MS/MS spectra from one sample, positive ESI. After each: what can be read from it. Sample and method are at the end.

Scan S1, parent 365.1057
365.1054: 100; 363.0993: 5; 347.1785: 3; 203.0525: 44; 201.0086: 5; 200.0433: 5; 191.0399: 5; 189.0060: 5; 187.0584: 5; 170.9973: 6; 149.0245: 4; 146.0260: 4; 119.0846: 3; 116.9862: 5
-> Ion C12H22NaO11+, likely [M+Na]+ of C12H22O11; structure open. This scan alone may not settle the call. It comes off at 0.2 min.
Peak formulas, by exact mass: m/z 149.0245 C8H5O3+ | m/z 203.0525 C6H12NaO6+

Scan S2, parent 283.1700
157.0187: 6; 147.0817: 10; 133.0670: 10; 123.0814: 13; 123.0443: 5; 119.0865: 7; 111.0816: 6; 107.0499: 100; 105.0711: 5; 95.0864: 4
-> Ion C19H23O2+, likely [M+H]+ of C19H22O2; structure open. It comes off at 5.3 min.
Peak formulas, by exact mass: m/z 95.0864 C7H11+ | m/z 105.0711 C8H9+ | m/z 107.0499 C7H7O+ | m/z 111.0816 C7H11O+ | m/z 119.0865 C9H11+ | m/z 147.0817 C10H11O+

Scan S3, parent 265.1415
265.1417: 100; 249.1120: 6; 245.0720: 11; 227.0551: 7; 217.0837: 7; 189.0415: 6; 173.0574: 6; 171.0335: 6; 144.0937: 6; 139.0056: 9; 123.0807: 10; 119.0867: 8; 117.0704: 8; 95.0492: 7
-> Best ion formula, uncertain: C15H21O4+. This spectrum alone may not be enough to confirm it. It comes off at 4.0 min.

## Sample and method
Mass spectrometer: maXis
Run type: blank
Method: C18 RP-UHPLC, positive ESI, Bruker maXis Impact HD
Data set: feeding study
